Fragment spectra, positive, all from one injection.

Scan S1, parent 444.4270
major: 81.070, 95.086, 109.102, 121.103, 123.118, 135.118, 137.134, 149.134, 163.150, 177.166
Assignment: Low-mass fragments fit 163.150 C12H19+, 135.118 C10H15+, 123.118 C9H15+, 121.103 C9H13+, 109.102 C8H13+. No formula scored well. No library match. tR 1022 s.

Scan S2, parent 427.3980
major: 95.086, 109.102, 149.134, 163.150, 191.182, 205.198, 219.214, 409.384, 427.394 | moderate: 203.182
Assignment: Ion formula C30H51O+; adduct and structure open. A better scan would help confirm this. tR 1044 s.

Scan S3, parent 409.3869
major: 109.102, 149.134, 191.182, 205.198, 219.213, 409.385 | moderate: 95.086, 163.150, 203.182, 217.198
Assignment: Tentative composition C30H49+. A better scan would help confirm this. Some main peaks are unassigned, so the spectrum may be mixed. tR 1032 s.

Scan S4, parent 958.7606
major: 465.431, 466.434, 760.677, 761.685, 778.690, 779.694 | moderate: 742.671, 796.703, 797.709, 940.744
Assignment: Mass differences fit H2O to 940.744, C6H10O5 to 796.703, C6H12O6 to 778.690. No formula scored well. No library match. tR 1027 s.

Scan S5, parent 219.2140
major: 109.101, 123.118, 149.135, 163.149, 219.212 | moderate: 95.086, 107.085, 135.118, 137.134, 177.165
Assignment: Mass differences fit C3H6 to 177.165. Low-mass fragments fit 135.118 C10H15+, 123.118 C9H15+, 95.086 C7H11+. No formula scored well. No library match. tR 1043 s.

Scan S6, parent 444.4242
major: 95.086 [C7H11+], 109.102 [C8H13+], 123.118 [C9H15+], 135.119, 137.134 [C10H17+], 149.134 [C11H17+], 163.150 [C12H19+], 177.166, 191.182, 409.383 [C30H49+ (loss of H2O + NH3)]
Assignment: Likely formula C30H50O ([M+NH4]+, ion C30H54NO+). A better scan would help confirm this. tR 1035 s.

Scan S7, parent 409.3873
major: 109.102 [C8H13+], 149.134 [C11H17+], 191.182, 205.197 [C15H25+], 219.213 [C16H27+], 409.384 [precursor] | moderate: 95.086 [C7H11+], 123.118 [C9H15+], 163.150, 203.181 [C15H23+]
Assignment: Tentative composition C30H49+. A better scan would help confirm this. tR 1023 s.

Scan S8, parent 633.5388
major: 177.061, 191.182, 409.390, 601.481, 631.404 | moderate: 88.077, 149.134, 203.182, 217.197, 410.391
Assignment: No formula scored well. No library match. tR 1030 s.

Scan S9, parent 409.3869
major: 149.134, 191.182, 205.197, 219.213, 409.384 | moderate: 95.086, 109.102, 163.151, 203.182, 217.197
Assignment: Tentative composition C30H49+. A better scan would help confirm this. Some main peaks are unassigned, so the spectrum may be mixed. tR 1033 s.

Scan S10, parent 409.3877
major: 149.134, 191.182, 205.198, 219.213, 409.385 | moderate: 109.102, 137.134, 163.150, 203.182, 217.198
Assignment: Tentative composition C30H49+. A better scan would help confirm this. Some main peaks are unassigned, so the spectrum may be mixed. tR 1041 s.

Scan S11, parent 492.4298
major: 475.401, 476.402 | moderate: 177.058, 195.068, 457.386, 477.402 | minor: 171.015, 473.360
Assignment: Mass differences fit NH3 to 475.401. Tentative formulas, best first: C27H58NO6+, score 0.50. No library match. tR 1026 s.

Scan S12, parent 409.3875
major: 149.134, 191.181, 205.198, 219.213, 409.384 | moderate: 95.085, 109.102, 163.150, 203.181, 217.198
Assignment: Ion formula C30H49+; adduct and structure open. A better scan would help confirm this. tR 1024 s.

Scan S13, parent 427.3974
major: 95.086 [C7H11+], 109.102 [C8H13+], 149.134, 163.150 [C12H19+], 191.182, 205.196 [C15H25+], 219.213, 409.383 [C30H49+ (loss of H2O)], 411.362 [C29H47O+ (loss of CH4)], 427.393 [precursor]
Assignment: Tentative composition C30H51O+. A better scan would help confirm this. tR 1039 s.

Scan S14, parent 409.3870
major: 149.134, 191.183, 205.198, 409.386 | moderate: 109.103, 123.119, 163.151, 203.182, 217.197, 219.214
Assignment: Tentative composition C30H49+. A better scan would help confirm this. Some main peaks are unassigned, so the spectrum may be mixed. tR 1031 s.

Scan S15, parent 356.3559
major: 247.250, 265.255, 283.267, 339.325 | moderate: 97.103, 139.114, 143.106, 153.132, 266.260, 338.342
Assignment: Ion formula C22H46NO2+; adduct and structure open. A better scan would help confirm this. tR 1035 s.

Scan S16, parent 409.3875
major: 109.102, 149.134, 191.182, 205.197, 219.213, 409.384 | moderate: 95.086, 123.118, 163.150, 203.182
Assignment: Ion formula C30H49+; adduct and structure open. A better scan would help confirm this. Some main peaks are unassigned, so the spectrum may be mixed. tR 1026 s.

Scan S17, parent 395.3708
major: 163.150 [C12H19+], 395.369 | moderate: 95.087 [C7H11+], 109.102 [C8H13+], 135.119, 149.133 [C11H17+], 175.149 [C13H19+], 177.165 [C13H21+], 189.166, 205.202
Assignment: Ion formula C29H47+; adduct and structure open. A better scan would help confirm this. tR 1026 s.

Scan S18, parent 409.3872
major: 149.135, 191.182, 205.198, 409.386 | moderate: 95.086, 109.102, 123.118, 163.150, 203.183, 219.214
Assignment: Tentative composition C30H49+. A better scan would help confirm this. Some main peaks are unassigned, so the spectrum may be mixed. tR 1030 s.

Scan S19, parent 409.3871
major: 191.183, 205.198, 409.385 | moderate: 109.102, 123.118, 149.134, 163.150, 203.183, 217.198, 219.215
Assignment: Tentative composition C30H49+. A better scan would help confirm this. Some main peaks are unassigned, so the spectrum may be mixed. tR 1032 s.

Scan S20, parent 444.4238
major: 95.086 [C7H11+], 109.102 [C8H13+], 137.134 [C10H17+], 149.134, 177.166, 191.182, 409.384 [C30H49+ (loss of H2O + NH3)], 410.387 | moderate: 123.118 [C9H15+], 203.183
Assignment: Likely formula C30H50O ([M+NH4]+, ion C30H54NO+). tR 1034 s.

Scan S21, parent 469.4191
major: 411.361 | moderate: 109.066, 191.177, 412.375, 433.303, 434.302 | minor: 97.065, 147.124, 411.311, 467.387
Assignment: Low-mass fragments fit 109.066 C7H9O+. Tentative formulas, best first: C31H53N2O+, score 0.09. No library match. tR 1037 s.

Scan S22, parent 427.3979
major: 191.181, 409.382 [C30H49+ (loss of H2O)], 427.393 [precursor] | moderate: 95.086 [C7H11+], 109.101 [C8H13+], 123.118 [C9H15+], 137.133 [C10H17+], 149.134, 163.150, 219.212 [C16H27+]
Assignment: Likely formula C30H50O ([M+H]+, ion C30H51O+). tR 1021 s.

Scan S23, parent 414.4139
major: 81.069 [C6H9+], 95.085 [C7H11+], 109.102 [C8H13+], 121.102 [C9H13+], 123.118 [C9H15+], 135.120, 137.134 [C10H17+], 149.134, 163.148 [C12H19+], 414.409 [precursor]
Assignment: Ion formula C29H52N+; adduct and structure open. tR 1022 s.

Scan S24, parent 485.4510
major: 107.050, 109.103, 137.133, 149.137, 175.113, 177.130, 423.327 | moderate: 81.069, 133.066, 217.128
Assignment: Low-mass fragments fit 137.133 C10H17+. No formula scored well. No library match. tR 1021 s.

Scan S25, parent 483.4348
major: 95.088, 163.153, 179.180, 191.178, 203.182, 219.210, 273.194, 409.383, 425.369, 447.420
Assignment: Tentative composition C32H55N2O+. A better scan would help confirm this. tR 1037 s.

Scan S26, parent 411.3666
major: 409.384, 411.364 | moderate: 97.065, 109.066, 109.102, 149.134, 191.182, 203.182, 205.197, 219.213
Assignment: Tentative composition C29H47O+. A better scan would help confirm this. tR 1038 s.

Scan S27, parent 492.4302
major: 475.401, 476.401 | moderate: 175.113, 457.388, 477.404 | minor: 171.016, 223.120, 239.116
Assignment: Mass differences fit NH3 to 475.401. Tentative formulas, best first: C27H58NO6+, score 0.13. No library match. tR 1040 s.

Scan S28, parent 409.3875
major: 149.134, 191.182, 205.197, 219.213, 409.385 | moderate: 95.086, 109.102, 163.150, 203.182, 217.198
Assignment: Tentative composition C30H49+. A better scan would help confirm this. Some main peaks are unassigned, so the spectrum may be mixed. tR 1043 s.

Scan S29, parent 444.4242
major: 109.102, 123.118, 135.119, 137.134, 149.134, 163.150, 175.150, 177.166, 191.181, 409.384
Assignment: Tentative composition C30H54NO+. A better scan would help confirm this. Some main peaks are unassigned, so the spectrum may be mixed. tR 1038 s.

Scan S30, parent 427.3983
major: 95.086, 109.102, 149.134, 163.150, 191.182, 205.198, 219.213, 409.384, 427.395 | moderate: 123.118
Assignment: Tentative composition C30H51O+. A better scan would help confirm this. Some main peaks are unassigned, so the spectrum may be mixed. tR 1042 s.

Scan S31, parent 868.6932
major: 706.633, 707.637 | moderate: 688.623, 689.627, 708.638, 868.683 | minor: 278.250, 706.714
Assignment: Mass differences fit C6H10O5 to 706.633, C6H12O6 to 688.623. No formula scored well. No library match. tR 1029 s.

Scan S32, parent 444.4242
major: 95.086 [C7H11+], 109.102 [C8H13+], 135.118 [C10H15+], 137.134 [C10H17+], 149.134, 163.150, 175.150, 177.166, 191.182, 409.383 [C30H49+ (loss of H2O + NH3)]
Assignment: Likely formula C30H50O ([M+NH4]+, ion C30H54NO+). A better scan would help confirm this. tR 1036 s.

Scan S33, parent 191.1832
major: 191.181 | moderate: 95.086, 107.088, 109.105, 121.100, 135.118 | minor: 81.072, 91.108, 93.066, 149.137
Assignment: Mass differences fit C3H6 to 149.137. No formula scored well. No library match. tR 1041 s.

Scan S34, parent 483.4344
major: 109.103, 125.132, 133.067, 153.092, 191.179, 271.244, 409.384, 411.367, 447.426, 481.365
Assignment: Tentative composition C32H55N2O+. A better scan would help confirm this. tR 1038 s.

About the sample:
Acquired on: Maxis II q-TOF
Preparation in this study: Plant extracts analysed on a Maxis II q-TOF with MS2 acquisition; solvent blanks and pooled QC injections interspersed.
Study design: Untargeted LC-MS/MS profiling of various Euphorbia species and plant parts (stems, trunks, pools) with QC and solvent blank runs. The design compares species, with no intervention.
Run type: pooled QC
Title: Various plant parts
